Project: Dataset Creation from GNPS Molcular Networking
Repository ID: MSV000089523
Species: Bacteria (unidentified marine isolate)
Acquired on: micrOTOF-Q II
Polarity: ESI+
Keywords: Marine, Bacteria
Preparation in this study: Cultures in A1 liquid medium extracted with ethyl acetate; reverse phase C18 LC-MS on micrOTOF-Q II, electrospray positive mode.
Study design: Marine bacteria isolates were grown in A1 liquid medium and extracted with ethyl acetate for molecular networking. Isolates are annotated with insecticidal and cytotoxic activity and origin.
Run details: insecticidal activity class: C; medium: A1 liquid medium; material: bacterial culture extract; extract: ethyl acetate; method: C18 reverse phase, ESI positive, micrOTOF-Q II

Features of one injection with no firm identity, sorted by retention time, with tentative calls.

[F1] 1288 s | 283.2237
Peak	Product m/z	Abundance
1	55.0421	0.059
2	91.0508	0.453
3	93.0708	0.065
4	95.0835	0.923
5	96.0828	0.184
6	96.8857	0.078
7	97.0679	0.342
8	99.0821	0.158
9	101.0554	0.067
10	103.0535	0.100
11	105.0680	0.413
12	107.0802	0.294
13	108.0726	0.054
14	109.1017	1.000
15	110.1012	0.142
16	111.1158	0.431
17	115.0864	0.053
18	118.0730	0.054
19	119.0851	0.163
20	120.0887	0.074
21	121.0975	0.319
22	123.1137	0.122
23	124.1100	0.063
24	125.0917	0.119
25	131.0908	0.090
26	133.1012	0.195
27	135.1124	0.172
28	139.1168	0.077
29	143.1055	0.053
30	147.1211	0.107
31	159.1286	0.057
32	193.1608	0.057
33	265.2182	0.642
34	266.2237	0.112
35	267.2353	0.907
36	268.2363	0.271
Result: Fragments with one fitting formula: 111.1158 C8H15+, 109.1017 C8H13+, 93.0708 C7H9+. No formula scored well. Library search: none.

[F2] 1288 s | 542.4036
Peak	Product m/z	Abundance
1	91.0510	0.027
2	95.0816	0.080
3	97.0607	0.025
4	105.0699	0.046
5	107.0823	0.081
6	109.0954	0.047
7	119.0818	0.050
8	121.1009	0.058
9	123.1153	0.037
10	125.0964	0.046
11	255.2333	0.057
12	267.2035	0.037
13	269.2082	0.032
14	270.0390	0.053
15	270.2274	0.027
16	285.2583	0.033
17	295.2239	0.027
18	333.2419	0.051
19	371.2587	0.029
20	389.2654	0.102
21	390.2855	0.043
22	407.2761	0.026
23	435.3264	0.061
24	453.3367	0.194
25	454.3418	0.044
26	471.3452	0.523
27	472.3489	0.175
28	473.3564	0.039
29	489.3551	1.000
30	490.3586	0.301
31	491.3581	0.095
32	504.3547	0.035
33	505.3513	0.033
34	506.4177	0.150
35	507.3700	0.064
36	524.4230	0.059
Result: Best ion formula, uncertain: C30H56NO7+.
Peak assignments: 507.3700: C30H51O6+; 489.3551: C30H49O5+; 471.3452: C30H47O4+; 453.3367: C30H45O3+; 435.3264: C23H47O7+; 390.2855: C20H40NO6+; 255.2333: C16H31O2+; 125.0964: C8H13O+; 121.1009: C9H13+; 105.0699: C8H9+

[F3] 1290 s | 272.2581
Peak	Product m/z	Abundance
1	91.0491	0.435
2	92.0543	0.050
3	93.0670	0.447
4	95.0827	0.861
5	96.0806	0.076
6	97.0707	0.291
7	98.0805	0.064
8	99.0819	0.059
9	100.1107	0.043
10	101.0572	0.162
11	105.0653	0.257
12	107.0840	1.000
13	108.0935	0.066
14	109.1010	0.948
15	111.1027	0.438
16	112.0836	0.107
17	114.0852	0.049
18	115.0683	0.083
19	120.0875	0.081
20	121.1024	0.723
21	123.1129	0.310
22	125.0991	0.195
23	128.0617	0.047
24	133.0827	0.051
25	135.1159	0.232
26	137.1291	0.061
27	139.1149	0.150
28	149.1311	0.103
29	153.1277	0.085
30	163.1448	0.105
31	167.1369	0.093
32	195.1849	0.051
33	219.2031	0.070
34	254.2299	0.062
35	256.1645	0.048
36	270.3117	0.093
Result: Best ion formula, uncertain: C16H34NO2+.
Peak assignments: 149.1311: C11H17+; 135.1159: C10H15+; 121.1024: C9H13+; 109.1010: C8H13+; 107.0840: C8H11+; 100.1107: C6H14N+; 96.0806: C6H10N+

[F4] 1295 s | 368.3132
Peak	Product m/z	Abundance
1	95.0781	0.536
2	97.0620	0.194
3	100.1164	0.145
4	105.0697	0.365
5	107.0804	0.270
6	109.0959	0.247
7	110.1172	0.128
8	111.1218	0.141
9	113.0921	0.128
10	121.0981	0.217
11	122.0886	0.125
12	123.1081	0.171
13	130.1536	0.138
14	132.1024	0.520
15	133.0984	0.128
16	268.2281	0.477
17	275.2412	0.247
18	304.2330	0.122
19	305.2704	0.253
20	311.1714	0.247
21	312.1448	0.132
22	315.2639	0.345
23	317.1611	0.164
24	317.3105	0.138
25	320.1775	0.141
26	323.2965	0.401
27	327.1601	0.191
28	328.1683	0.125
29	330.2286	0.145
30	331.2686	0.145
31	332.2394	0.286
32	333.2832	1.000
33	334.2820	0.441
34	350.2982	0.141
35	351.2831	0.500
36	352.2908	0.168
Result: Precursor loses NH3 to 351.2831, H2O to 350.2982. No formula scored well. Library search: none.

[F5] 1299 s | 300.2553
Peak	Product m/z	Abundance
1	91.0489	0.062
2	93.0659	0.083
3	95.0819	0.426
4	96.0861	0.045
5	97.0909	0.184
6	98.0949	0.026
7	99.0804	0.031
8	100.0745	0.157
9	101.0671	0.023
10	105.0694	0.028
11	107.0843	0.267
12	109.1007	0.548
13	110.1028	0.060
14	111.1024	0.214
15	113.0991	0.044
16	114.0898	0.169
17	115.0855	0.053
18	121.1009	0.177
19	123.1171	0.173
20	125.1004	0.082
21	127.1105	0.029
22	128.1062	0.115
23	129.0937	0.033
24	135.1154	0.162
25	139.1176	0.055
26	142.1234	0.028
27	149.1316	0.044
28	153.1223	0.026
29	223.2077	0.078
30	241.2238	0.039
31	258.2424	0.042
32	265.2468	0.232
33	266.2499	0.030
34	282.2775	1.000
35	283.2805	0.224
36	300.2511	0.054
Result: Fragments with one fitting formula: 123.1171 C9H15+. No formula scored well. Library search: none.

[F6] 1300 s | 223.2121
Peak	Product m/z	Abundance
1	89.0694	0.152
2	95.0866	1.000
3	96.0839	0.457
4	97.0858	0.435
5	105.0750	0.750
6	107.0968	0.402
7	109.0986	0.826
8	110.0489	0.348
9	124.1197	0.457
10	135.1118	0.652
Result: No formula scored well. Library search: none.

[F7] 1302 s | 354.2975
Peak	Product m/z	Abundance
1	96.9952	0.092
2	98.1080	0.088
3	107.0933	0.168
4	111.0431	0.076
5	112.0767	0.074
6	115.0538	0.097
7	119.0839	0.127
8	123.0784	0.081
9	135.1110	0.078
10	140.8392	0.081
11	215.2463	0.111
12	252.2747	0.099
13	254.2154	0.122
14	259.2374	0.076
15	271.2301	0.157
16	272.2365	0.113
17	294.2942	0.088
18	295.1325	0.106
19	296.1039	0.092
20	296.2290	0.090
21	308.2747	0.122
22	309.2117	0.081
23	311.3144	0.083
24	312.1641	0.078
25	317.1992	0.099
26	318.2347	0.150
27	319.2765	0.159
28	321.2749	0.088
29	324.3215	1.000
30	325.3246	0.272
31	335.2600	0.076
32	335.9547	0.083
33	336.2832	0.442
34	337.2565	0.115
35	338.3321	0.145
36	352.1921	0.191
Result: Precursor loses H2O to 336.2832. Fragments with one fitting formula: 112.0767 C6H10NO+. No formula scored well. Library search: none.

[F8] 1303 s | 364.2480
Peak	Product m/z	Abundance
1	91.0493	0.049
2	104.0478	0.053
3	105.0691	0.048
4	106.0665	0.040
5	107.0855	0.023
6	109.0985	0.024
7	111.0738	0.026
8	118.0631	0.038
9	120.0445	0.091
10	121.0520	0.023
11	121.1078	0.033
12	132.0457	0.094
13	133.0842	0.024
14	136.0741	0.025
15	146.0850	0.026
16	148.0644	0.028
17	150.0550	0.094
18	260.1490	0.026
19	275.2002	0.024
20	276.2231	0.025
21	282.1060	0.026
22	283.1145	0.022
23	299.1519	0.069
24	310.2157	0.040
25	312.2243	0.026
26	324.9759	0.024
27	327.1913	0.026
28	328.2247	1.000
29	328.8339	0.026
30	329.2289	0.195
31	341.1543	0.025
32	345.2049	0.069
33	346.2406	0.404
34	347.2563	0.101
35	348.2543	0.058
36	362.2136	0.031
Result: C21H34NO4+; most likely C21H33NO4 as [M+H]+. No structure assigned.
Peak assignments: 328.2247: C21H30NO2+; 150.0550: C8H8NO2+; 120.0445: C7H6NO+; 106.0665: C7H8N+; 105.0691: C8H9+; 104.0478: C7H6N+

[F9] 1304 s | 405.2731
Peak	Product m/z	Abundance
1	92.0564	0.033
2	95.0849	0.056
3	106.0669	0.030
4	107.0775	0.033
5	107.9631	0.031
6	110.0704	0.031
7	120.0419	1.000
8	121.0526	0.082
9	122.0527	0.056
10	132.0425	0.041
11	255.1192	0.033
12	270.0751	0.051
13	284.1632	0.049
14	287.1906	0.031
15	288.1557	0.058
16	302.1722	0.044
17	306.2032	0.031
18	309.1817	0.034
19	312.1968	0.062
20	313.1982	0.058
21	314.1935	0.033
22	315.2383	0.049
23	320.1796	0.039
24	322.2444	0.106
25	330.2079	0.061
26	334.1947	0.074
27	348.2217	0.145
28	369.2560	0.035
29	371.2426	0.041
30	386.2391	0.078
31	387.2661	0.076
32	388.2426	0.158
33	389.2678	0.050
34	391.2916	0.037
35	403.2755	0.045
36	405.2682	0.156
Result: Best ion formula, uncertain: C23H37N2O4+. Another ion of the same compound would help confirm this.
Peak assignments: 405.2682: C23H37N2O4+ precursor; 388.2426: C23H34NO4+; 387.2661: C23H35N2O3+; 312.1968: C20H26NO2+; 302.1722: C18H24NO3+; 288.1557: C17H22NO3+; 132.0425: C8H6NO+; 95.0849: C7H11+

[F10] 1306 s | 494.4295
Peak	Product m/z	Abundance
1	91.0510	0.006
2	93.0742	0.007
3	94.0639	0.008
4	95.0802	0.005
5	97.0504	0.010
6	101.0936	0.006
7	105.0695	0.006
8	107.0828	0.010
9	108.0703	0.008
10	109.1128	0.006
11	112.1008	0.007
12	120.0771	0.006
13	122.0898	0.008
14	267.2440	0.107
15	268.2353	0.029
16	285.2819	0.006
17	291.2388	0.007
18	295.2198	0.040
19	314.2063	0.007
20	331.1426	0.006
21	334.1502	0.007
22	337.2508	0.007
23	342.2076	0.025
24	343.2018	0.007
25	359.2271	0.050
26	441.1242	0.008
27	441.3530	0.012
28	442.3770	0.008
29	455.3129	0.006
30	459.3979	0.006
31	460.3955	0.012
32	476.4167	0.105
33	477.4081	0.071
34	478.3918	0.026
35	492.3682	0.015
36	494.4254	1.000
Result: Precursor loses H2O to 476.4167. Formula candidates: C29H56N3O3+ 0.80. The first would be C29H55N3O3 as [M+H]+. Under C29H56N3O3+: main product ions: 477.4081 C29H53N2O3+, 476.4167 C29H54N3O2+, 442.3770 C28H48N3O+, 337.2508 C19H33N2O3+, 291.2388 C18H31N2O+, 268.2353 C15H30N3O+, 267.2440 C16H31N2O+, 120.0771 C3H10N3O2+, 107.0828 C3H11N2O2+, 105.0695 C8H9+, 94.0639 C6H8N+, 91.0510 C2H7N2O2+. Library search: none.

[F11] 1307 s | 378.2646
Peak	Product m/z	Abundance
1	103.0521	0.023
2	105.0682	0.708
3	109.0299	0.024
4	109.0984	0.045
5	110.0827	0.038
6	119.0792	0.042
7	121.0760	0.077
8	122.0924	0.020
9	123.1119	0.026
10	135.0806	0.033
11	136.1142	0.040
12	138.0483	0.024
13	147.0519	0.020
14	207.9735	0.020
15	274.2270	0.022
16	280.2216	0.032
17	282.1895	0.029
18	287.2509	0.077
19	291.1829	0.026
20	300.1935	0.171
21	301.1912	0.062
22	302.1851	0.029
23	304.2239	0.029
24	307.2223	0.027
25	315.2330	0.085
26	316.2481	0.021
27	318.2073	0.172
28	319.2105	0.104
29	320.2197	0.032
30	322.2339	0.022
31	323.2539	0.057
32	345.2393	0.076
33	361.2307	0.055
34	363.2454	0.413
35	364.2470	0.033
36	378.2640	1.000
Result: Best ion formula, uncertain: C22H36NO4+.
Peak assignments: 378.2640: C22H36NO4+ precursor; 323.2539: C20H35O3+; 320.2197: C19H30NO3+; 318.2073: C19H28NO3+; 315.2330: C21H31O2+; 304.2239: C19H30NO2+; 300.1935: C19H26NO2+; 135.0806: C9H11O+; 105.0682: C8H9+

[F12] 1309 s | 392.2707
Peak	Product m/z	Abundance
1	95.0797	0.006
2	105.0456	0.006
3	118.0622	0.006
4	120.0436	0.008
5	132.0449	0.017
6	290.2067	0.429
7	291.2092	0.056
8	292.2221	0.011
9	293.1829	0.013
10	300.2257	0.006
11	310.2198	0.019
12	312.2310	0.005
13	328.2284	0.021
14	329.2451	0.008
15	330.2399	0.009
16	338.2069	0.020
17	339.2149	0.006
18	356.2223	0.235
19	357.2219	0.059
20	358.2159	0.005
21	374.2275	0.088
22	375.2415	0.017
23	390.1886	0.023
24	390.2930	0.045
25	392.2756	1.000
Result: Formula candidates: C22H38N3OS+ 0.20. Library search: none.

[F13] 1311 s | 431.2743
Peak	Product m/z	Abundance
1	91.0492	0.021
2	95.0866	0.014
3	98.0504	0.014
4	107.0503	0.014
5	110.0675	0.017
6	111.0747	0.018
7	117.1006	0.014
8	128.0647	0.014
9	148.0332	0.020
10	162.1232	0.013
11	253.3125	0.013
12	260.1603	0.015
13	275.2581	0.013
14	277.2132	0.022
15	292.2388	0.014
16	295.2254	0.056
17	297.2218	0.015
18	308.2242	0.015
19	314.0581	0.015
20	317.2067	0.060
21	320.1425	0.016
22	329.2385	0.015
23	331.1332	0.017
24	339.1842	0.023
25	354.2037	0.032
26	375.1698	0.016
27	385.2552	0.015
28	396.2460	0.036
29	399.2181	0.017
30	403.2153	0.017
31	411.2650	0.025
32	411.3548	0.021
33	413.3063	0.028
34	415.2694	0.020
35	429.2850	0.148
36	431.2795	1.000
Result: Precursor loses HF to 411.2650. Fragments with one fitting formula: 117.1006 C5H13N2O+, 95.0866 C7H11+. No formula scored well. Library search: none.

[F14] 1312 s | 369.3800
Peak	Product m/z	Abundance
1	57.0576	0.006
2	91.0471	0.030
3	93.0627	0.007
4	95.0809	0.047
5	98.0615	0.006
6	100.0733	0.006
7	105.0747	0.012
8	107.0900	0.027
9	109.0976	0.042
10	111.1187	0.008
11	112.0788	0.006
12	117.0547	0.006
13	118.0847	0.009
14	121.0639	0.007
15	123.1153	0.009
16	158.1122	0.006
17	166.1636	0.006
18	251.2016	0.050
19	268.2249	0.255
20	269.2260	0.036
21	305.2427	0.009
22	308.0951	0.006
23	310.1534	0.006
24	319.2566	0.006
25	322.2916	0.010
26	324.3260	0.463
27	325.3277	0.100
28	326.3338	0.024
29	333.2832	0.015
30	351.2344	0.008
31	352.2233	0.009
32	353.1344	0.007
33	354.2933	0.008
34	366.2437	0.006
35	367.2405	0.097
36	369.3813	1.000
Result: Ion formula C23H49N2O+; adduct and structure open. This scan alone may not settle the call.

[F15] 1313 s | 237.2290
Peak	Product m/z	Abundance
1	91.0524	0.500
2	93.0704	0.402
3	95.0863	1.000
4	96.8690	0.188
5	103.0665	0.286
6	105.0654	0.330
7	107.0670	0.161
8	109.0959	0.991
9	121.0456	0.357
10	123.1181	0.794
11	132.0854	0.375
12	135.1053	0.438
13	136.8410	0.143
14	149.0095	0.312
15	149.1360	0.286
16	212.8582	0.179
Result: No formula scored well. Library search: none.

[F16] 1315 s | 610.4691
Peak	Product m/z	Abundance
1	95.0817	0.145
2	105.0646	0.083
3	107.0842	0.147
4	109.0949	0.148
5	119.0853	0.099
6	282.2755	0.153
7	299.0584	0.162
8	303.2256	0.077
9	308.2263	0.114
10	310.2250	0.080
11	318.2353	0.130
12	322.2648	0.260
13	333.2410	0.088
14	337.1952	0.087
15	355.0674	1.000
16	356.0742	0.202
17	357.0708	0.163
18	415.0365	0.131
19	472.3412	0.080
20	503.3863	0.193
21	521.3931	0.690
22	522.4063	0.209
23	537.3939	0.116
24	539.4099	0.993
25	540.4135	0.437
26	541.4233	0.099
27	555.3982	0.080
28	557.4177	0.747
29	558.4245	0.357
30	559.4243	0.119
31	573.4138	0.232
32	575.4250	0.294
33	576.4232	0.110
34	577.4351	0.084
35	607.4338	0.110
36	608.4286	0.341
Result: Best ion formula, uncertain: C35H64NO7+.
Possible structures for C35H60O7 [M+NH4]+ (probability): CCCCCCCCCCCCC(O)C1CCC(C(O)CCCCC(=O)CC2CCCC(CC3=CC(C)OC3=O)O2)O1 (0.09); CCCCCCCCCCCCC(O)C1CCC(C(O)CCCCCC(=O)CC2CCC(CC3=CC(C)OC3=O)O2)O1 (0.04); not listed (0.87)
Peak assignments: 576.4232: C34H58NO6+; 575.4250: C35H59O6+; 557.4177: C35H57O5+; 539.4099: C35H55O4+; 521.3931: C35H53O3+; 503.3863: C28H55O7+; 333.2410: C21H33O3+; 282.2755: C18H36NO+; 119.0853: C9H11+; 107.0842: C8H11+
